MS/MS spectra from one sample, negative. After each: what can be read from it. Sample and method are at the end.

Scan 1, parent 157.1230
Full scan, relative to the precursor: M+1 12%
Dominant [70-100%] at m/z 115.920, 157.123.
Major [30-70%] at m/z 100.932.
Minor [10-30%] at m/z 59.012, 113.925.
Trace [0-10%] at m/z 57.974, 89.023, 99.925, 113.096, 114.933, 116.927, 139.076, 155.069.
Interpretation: Best ion formula, uncertain: C9H17O2-. Retention 314 s. Energy setting: 24.

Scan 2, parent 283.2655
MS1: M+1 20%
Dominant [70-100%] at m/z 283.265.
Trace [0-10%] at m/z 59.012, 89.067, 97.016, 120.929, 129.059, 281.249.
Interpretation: Ion C18H35O2-, likely [M-H]- of C18H36O2; structure open. Retention 318 s. Energy setting: 24.

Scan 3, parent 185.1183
Dominant [70-100%] at m/z 185.118 [precursor].
Minor [10-30%] at m/z 58.034, 115.920, 141.091 [C8H13O2- loss of C2H4O], 141.128 [C9H17O- loss of CO2].
Interpretation: Best ion formula, uncertain: C10H17O3-. The spectrum may be mixed. Retention 323 s. Energy setting: 24.

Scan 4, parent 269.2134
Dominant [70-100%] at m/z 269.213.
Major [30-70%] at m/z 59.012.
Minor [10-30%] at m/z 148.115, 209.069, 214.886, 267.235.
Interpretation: Best ion formula, uncertain: C16H29O3-. A better scan would help confirm this. The spectrum may be mixed. Retention 316 s. Energy setting: 24.

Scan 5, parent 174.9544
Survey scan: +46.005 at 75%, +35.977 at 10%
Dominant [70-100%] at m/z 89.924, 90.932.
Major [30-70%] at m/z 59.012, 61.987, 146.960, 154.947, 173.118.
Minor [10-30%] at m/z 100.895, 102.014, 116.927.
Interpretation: Reads as inorganic or metal-containing ion. Retention 318 s. Energy setting: 24.

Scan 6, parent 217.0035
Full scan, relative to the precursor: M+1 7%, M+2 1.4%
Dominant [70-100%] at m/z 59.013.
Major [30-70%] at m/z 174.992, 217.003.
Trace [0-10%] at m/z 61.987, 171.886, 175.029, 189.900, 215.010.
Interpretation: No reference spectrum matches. Ranked ion formulas (unconfirmed): C5H5N4O4S-, score 0.85. If right, neutral C5H6N4O4S, [M-H]-. Neutral losses: C2H2O to 174.992. Retention 310 s. Energy setting: 24.

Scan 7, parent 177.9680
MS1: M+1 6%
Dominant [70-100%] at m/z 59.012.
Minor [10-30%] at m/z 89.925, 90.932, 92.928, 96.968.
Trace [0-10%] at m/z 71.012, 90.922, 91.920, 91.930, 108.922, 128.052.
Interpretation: Reads as inorganic or metal-containing ion. Retention 323 s. Energy setting: 24.

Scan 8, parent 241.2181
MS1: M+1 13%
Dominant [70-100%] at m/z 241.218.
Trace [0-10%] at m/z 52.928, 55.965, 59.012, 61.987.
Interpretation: Best ion formula, uncertain: C15H29O2-. A better scan would help confirm this. Retention 305 s. Energy setting: 24.

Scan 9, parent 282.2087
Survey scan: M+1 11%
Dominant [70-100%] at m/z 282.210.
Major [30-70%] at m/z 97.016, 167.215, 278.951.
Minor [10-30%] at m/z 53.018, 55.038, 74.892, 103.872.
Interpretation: Ion formula C16H28NO3-; adduct and structure open. A better scan would help confirm this. Retention 322 s. Energy setting: 24.

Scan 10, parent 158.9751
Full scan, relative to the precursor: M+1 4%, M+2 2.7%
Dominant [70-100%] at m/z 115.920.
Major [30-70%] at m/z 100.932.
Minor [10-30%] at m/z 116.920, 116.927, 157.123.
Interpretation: Reads as inorganic or metal-containing ion. Retention 308 s. Energy setting: 24.

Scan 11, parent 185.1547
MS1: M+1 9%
Dominant [70-100%] at m/z 185.154 [precursor].
Minor [10-30%] at m/z 141.127 [C9H17O- loss of C2H4O].
Trace [0-10%] at m/z 59.013 [C2H3O2-], 141.091 [C8H13O2- loss of C3H8].
Interpretation: Best ion formula, uncertain: C11H21O2-. Retention 314 s. Energy setting: 24.

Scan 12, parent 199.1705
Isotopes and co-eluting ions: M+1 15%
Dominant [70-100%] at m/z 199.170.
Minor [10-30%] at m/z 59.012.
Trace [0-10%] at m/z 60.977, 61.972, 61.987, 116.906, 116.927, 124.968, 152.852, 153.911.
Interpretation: Best ion formula, uncertain: C12H23O2-. Retention 325 s. Energy setting: 24.

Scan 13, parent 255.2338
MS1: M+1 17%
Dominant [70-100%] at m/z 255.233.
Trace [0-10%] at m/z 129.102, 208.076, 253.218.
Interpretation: Best ion formula, uncertain: C16H31O2-. Retention 315 s. Energy setting: 24.

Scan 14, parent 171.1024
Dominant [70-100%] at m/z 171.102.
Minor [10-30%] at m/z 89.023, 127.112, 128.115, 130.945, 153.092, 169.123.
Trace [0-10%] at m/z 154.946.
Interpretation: Best ion formula, uncertain: C9H15O3-. A better scan would help confirm this. The spectrum may be mixed. Retention 319 s. Energy setting: 24.

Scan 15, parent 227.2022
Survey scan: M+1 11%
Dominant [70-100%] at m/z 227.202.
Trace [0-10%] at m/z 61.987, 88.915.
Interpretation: Ion formula C14H27O2-; adduct and structure open. A better scan would help confirm this. Retention 325 s. Energy setting: 24.

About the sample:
Organism or sample type: Homo sapiens
Instrument: Thermo Q Exactive Orbitrap
Strain: K562
Material: cultured cells
Genotype: IFITM3 overexpression
This injection: chromatography: Reversed phase; ACQUITY UPLC HSS T3 (150 x 2.1mm,1.8um); group: K562 Oe-IFITM3
Dataset: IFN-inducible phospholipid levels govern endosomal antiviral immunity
